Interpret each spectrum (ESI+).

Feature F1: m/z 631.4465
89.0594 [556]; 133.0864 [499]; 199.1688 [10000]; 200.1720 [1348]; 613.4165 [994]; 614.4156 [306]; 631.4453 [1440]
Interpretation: Low-mass fragments fit 89.0594 C4H9O2+. Tentative formulas, best first: C40H59N2O4+ 0.14. Eluted at 5.6 min.

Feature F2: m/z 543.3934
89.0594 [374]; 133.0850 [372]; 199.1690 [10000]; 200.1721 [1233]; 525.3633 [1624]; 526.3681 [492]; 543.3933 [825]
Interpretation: Tentatively 2-Nonylquinolin-4(1h)-One, CCCCCCCCCc1cc(=O)c2ccccc2[nH]1 or a related isomer (C18H25NO, [2M+H]+). This ion alone may not settle the call. Eluted at 5.6 min.
Assigned peaks: 543.3933 precursor; 199.1690 C12H23O2+

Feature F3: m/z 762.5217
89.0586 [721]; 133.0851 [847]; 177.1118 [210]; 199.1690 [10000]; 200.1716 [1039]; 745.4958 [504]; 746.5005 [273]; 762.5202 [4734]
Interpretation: [M+NH4]+ of C36H72O15, probably CCCCCCCCCC(=O)OCCOCCOCCOCCOCCOCCOCCOCCOCCOCCOCCOCCOCCO. Class: Fatty Acyls. Eluted at 5.6 min.
Assigned peaks: 762.5202 precursor; 745.4958 C36H73O15+ loss of NH3; 199.1690 C12H23O2+ (*CCOC(=O)CCCCCCCCC); 133.0851 C6H13O3+ (*CCOCCOCCO); 89.0586 C4H9O2+ (*CCOCCO)
Structure candidates for C36H72O15 [M+NH4]+, most likely first: CCCCCCCCCC(=O)OCCOCCOCCOCCOCCOCCOCCOCCOCCOCCOCCOCCOCCO 0.73; none of these 0.27

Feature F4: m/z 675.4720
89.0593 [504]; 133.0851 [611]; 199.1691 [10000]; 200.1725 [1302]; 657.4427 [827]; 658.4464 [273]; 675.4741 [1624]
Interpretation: [M+NH4]+ of C32H64O13; best candidate, uncertain: CCCCCCCCCC(=O)OCCOCCOCCOCCOCCOCCOCCOCCOCCOCCOCCO. Class: Fatty Acyls. The selected precursor is its M+1 isotope peak. Eluted at 5.6 min.

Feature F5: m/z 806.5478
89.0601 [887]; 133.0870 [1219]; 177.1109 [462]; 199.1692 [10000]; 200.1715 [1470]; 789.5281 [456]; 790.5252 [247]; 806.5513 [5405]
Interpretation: [M+NH4]+ of C38H76O16, probably CCCCCCCCCC(=O)OCCOCCOCCOCCOCCOCCOCCOCCOCCOCCOCCOCCOCCOCCO. Class: Fatty Acyls. Eluted at 5.6 min.
Assigned peaks: 806.5513 precursor; 199.1692 C12H23O2+ (*CCOC(=O)CCCCCCCCC); 177.1109 C8H17O4+ (*CCOCCOCCOCCO); 89.0601 C4H9O2+ (*CCOCCO)
Structure candidates for C38H76O16 [M+NH4]+, most likely first: CCCCCCCCCC(=O)OCCOCCOCCOCCOCCOCCOCCOCCOCCOCCOCCOCCOCCOCCO 0.71; none of these 0.29

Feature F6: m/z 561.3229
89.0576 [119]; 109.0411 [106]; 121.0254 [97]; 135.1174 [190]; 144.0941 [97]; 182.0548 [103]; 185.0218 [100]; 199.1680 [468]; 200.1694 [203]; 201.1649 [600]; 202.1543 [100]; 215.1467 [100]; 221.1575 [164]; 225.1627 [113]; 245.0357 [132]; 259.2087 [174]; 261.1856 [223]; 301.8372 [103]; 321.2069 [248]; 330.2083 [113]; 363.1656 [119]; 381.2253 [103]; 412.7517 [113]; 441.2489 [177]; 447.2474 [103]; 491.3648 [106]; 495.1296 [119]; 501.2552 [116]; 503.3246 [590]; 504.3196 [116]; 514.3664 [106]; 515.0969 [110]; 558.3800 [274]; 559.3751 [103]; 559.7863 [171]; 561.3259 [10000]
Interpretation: Composition C26H50NaO11+; not identified further. This scan alone may not settle the call. Eluted at 5.6 min.

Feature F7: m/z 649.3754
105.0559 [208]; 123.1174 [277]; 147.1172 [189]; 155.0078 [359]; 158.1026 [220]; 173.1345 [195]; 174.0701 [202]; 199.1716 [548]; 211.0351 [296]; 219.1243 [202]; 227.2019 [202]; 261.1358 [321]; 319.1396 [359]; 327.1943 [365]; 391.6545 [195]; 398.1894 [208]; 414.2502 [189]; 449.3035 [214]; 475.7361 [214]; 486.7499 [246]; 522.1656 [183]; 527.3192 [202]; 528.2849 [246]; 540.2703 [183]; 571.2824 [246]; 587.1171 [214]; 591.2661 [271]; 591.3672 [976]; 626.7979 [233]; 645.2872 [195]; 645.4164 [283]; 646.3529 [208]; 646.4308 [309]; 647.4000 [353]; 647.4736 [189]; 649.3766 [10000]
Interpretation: Ion formula probably C30H58NaO13+. This scan alone may not settle the call. Eluted at 5.6 min.

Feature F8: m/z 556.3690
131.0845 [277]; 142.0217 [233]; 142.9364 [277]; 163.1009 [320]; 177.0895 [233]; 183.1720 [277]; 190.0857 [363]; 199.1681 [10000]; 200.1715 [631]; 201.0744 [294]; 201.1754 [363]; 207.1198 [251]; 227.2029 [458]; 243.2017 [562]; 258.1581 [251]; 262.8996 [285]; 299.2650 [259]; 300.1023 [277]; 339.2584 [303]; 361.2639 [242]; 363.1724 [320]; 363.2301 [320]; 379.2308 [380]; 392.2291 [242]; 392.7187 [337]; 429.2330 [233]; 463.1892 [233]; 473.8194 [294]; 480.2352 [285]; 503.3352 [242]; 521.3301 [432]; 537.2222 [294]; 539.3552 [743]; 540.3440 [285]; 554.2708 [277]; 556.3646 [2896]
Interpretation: Ion formula probably C26H54NO11+. Class: Carboxylic acids and derivatives. Eluted at 5.6 min.
Assigned peaks: 556.3646 precursor; 521.3301 C26H49O10+ loss of H2O + NH3; 199.1681 C12H23O2+

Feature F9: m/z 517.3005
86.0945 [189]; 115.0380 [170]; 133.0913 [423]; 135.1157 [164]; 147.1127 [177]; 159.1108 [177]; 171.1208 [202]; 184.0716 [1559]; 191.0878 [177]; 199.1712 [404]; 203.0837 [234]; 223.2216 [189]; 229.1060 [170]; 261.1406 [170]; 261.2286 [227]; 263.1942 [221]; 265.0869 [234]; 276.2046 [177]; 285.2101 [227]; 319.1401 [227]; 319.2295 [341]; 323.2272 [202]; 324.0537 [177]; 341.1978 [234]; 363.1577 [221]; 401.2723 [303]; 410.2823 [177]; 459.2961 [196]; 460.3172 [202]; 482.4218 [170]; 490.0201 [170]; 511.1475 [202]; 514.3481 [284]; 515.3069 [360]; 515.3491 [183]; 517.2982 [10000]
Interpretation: Low-mass fragments fit 135.1157 C10H15+, 115.0380 C5H7O3+. Eluted at 5.7 min.

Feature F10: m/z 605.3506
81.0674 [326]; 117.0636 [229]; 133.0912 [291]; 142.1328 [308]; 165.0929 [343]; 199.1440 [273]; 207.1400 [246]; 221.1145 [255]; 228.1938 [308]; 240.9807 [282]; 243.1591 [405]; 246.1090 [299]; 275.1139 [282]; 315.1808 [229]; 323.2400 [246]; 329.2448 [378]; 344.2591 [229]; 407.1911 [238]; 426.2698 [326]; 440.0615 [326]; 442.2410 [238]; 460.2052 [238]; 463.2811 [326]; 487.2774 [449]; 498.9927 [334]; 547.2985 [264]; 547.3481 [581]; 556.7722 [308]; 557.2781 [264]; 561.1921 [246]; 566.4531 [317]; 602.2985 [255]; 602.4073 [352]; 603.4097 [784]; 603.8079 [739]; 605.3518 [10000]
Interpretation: Ion formula probably C28H54NaO12+. This scan alone may not settle the call. Eluted at 5.7 min.

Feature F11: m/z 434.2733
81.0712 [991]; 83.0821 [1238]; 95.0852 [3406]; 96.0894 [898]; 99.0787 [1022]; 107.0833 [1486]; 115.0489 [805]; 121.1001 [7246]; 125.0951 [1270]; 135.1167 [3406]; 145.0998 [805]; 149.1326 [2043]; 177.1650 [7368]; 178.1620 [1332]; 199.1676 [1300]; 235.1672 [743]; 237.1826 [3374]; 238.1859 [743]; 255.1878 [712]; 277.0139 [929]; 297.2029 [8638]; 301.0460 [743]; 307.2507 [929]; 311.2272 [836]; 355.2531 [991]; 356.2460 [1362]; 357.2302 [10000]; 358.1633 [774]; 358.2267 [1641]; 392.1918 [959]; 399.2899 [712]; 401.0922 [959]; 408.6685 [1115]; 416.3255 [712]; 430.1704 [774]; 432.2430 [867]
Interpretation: Composition C21H40NO8+; not identified further. This scan alone may not settle the call. Eluted at 5.7 min.

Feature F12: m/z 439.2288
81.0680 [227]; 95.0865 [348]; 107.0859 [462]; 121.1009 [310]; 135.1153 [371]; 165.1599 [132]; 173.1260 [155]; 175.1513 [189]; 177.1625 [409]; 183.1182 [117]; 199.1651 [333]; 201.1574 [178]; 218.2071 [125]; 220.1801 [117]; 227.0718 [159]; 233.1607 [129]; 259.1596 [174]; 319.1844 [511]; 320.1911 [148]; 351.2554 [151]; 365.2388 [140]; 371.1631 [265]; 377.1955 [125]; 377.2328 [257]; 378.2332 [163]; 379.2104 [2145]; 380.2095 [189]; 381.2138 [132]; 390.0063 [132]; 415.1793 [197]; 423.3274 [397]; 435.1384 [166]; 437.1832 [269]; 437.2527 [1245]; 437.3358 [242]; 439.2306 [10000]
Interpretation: Ion formula probably C21H36NaO8+. This scan alone may not settle the call. Eluted at 5.7 min.

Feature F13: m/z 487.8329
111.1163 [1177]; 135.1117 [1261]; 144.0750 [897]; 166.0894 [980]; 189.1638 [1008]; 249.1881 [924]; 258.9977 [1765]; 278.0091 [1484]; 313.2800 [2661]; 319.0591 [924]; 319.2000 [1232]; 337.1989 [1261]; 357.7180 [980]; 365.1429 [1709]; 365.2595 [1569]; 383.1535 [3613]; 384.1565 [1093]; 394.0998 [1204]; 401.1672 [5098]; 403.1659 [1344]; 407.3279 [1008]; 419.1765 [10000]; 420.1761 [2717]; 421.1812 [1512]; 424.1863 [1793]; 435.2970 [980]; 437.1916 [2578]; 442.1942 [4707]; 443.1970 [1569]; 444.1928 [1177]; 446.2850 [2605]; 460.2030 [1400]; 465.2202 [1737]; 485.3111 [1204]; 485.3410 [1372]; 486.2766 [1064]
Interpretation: Low-mass fragments fit 135.1117 C5H15N2O2+, 111.1163 C8H15+. Eluted at 5.7 min.

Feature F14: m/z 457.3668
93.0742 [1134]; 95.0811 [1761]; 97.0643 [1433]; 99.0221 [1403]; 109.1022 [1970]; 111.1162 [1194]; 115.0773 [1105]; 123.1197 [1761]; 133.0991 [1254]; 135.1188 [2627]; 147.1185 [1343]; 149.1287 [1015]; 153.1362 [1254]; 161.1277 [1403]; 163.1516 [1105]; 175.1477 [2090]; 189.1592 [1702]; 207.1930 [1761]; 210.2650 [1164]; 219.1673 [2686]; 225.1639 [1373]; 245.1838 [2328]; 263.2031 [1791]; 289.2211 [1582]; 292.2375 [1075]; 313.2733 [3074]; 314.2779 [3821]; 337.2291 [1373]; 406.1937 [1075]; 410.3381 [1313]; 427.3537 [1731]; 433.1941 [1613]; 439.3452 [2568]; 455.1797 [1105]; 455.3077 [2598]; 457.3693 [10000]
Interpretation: Composition C30H49O3+; not identified further. Much of the strong signal is not assigned to this ion. Eluted at 5.7 min.

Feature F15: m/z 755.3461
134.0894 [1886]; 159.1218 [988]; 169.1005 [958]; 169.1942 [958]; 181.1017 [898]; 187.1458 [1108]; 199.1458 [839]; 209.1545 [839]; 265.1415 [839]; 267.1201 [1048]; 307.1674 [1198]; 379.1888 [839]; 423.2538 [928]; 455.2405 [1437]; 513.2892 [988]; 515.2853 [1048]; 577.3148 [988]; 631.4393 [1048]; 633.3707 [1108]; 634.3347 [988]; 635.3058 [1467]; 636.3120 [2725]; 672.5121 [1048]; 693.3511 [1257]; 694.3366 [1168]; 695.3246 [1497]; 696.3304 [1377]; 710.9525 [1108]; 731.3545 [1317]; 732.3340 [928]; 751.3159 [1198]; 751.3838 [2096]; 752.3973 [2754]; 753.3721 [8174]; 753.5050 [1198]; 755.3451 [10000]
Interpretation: Ion formula probably C35H56NaO16+. This ion alone may not settle the call. Eluted at 5.8 min.

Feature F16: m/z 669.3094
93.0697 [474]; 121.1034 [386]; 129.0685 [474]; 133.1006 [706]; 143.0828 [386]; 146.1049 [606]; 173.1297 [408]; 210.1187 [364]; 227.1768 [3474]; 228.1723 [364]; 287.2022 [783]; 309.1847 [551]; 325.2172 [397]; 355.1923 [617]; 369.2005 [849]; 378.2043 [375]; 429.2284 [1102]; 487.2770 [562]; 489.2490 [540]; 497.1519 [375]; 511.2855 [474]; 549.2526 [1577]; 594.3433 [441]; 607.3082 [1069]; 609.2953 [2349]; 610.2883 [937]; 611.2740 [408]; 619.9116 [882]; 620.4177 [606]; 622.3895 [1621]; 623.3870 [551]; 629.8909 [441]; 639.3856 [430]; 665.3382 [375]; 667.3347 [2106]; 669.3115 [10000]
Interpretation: Ion formula probably C31H50NaO14+. This scan alone may not settle the call. Eluted at 5.8 min.

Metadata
Source: Homo sapiens
Mass spectrometer: maXis impact HD
Preparation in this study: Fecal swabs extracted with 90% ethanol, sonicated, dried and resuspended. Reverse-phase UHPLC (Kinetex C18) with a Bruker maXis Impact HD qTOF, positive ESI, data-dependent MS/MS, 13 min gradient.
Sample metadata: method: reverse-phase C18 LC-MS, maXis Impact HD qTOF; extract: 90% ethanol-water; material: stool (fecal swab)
Project: American Gut Phase 1 - Metabolomics
Tags: human, stool, fecal, metabolome
